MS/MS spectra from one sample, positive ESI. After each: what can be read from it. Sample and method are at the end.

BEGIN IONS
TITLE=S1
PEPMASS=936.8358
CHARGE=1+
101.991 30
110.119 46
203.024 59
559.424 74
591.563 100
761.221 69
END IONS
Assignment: Best ion formula, uncertain: C61H110NO5+. A better scan would help confirm this. Some main peaks are unassigned, so the spectrum may be mixed. Retention time: 12.8 min. CE 35.

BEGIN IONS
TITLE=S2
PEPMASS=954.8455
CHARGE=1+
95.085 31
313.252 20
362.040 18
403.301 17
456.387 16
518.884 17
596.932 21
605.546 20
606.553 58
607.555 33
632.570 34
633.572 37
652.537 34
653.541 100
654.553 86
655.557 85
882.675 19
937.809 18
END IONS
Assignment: Composition C61H112NO6+; not identified further. Retention time: 12.8 min. CE 35.

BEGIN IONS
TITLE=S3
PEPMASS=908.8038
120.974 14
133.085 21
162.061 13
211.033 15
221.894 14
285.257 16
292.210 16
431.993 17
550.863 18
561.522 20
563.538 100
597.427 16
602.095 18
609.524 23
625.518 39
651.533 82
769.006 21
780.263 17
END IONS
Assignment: Best ion formula, uncertain: C59H106NO5+. Retention time: 12.8 min. CE 35.

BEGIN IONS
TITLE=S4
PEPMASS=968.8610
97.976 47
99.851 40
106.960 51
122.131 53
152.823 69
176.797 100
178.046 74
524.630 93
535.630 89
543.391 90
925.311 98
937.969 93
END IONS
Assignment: Best ion formula, uncertain: C62H114NO6+. A better scan would help confirm this. Some main peaks are unassigned, so the spectrum may be mixed. Retention time: 12.8 min. CE 35.

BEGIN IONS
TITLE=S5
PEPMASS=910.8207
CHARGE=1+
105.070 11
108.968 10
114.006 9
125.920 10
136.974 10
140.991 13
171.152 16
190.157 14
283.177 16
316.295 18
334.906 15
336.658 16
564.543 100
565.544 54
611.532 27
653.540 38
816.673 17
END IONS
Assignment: Composition C59H108NO5+; not identified further. A better scan would help confirm this. Retention time: 12.8 min. CE 35.

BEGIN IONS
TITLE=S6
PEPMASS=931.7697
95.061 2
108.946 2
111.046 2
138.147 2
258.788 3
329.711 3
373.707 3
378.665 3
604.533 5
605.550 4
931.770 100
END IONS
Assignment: Composition C59H104NaO6+; not identified further. A better scan would help confirm this. The spectrum may be mixed. Retention time: 12.8 min. CE 35.

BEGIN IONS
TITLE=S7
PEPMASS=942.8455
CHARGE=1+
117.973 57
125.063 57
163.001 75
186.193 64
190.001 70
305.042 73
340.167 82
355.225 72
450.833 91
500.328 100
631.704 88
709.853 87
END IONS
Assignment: Best ion formula, uncertain: C60H112NO6+. Retention time: 12.8 min. CE 35.

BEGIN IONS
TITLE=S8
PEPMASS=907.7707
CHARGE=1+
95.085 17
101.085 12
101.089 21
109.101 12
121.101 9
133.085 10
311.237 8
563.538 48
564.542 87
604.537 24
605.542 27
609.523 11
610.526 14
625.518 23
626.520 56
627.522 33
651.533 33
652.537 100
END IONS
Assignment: Best ion formula, uncertain: C57H104NaO6+. Retention time: 12.8 min. CE 35.

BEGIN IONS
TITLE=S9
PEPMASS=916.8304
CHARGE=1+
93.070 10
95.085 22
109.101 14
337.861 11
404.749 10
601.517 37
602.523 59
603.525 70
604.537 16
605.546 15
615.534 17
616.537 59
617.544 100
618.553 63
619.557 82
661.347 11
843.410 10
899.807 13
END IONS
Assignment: Assigned ions: 615.534 C40H71O4+, 601.517 C39H69O4+, 95.085 C7H11+. Composition C58H110NO6+; not identified further. Retention time: 12.8 min. CE 35.

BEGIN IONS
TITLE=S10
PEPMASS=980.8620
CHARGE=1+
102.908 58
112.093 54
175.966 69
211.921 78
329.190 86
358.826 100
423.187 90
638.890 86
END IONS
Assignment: Best ion formula, uncertain: C63H114NO6+. Some main peaks are unassigned, so the spectrum may be mixed. Retention time: 12.8 min. CE 35.

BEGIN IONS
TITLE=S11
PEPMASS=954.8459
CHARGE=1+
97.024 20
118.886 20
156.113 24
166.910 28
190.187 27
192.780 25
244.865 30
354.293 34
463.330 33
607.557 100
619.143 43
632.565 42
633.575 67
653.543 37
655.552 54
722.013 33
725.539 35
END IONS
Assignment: Best ion formula, uncertain: C61H112NO6+. Retention time: 12.8 min. CE 35.

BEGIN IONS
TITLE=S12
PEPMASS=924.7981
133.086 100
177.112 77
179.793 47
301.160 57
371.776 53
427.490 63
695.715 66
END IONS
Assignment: Best ion formula, uncertain: C59H106NO6+. (p = 0.72). Retention time: 12.8 min. CE 35.

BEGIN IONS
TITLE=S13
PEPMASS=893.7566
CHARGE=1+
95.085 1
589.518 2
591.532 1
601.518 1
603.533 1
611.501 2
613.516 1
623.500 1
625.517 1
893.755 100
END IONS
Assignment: Fragments: 623.500 C39H68NaO4+, 589.518 C38H69O4+. Best ion formula, uncertain: C56H102NaO6+. Retention time: 12.7 min. CE 35.

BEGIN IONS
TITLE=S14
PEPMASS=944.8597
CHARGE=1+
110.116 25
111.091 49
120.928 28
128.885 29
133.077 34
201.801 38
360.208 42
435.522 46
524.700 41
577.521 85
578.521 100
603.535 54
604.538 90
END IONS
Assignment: Composition C60H114NO6+; not identified further. Retention time: 12.9 min. CE 35.

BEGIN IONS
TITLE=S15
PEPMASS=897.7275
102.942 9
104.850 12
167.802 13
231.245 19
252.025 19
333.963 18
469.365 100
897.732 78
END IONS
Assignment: Best ion formula, uncertain: C55H102KO6+. Retention time: 12.8 min. CE 35.

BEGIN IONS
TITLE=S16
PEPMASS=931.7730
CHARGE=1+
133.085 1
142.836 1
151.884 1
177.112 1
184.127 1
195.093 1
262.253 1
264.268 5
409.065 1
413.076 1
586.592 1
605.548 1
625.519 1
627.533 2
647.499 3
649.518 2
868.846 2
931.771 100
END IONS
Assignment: Composition C59H104NaO6+; not identified further. Another ion of the same compound would help confirm this. The spectrum may be mixed. Retention time: 12.8 min. CE 35.

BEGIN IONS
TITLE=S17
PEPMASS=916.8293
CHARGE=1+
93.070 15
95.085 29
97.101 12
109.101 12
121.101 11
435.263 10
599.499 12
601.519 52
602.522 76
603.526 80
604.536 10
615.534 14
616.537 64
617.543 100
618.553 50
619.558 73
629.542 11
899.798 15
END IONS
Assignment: Composition C58H110NO6+; not identified further. Retention time: 12.8 min. CE 35.

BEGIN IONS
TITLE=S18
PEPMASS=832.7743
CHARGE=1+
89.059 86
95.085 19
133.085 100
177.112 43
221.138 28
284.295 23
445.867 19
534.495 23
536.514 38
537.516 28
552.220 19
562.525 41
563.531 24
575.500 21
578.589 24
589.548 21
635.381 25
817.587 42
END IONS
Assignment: Best ion formula, uncertain: C53H102NO5+. Retention time: 12.8 min. CE 35.

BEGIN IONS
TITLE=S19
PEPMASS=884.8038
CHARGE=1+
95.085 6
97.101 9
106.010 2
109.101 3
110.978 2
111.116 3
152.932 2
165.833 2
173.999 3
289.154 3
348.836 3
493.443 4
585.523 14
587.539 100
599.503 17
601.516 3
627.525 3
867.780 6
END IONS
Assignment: Likely formula C57H102O5 ([M+NH4]+, ion C57H106NO5+). (p = 0.85). Retention time: 12.7 min. CE 35.

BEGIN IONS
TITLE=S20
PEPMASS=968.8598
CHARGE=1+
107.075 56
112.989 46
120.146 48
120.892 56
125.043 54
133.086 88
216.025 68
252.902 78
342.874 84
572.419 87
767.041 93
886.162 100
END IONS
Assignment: Best ion formula, uncertain: C62H114NO6+. A better scan would help confirm this. Some main peaks are unassigned, so the spectrum may be mixed. Retention time: 12.8 min. CE 35.

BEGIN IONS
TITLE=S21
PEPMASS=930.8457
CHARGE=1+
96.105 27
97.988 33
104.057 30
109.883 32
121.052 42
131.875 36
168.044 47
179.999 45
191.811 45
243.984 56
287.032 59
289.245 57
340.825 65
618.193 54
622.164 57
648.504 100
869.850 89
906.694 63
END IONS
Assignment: Best ion formula, uncertain: C59H112NO6+. Some main peaks are unassigned, so the spectrum may be mixed. Retention time: 12.8 min. CE 35.

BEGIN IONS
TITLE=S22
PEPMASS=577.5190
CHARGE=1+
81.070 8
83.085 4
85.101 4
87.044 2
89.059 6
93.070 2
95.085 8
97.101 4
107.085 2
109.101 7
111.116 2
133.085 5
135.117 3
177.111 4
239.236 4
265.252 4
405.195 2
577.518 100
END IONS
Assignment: Likely formula C37H70O5 ([M+H-H2O]+, ion C37H69O4+). (p = 0.72). Retention time: 12.9 min. CE 35.

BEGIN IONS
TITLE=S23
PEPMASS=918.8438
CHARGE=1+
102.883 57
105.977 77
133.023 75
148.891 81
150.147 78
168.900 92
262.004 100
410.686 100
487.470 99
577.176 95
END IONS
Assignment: Best ion formula, uncertain: C58H112NO6+. A better scan would help confirm this. Some main peaks are unassigned, so the spectrum may be mixed. Retention time: 12.8 min. CE 35.

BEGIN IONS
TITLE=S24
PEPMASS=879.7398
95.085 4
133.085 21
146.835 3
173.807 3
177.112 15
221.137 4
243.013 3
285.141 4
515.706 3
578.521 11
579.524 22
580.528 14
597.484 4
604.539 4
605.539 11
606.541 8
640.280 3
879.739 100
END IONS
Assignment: Composition C55H100NaO6+; not identified further. A better scan would help confirm this. The spectrum may be mixed. Retention time: 12.8 min. CE 35.

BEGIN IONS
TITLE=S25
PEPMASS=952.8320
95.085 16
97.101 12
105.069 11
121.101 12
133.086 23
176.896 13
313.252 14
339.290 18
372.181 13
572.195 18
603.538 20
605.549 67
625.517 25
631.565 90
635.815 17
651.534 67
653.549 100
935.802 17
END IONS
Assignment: Precursor loses NH3 to 935.802. Fragments with one fitting formula: 121.101 C9H13+, 105.069 C8H9+, 97.101 C7H13+, 95.085 C7H11+. Retention time: 12.8 min. CE 35.

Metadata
Organism or sample type: Homo sapiens
Instrument: Obitrap ID-X Tribrid
Sample: decomposition stage: Fresh; method: reversed-phase C18, positive ESI, lipidomics; clinical group: deceased body donor; time: 2-10 days (fresh, pre-placement); material: tibial bone
Study: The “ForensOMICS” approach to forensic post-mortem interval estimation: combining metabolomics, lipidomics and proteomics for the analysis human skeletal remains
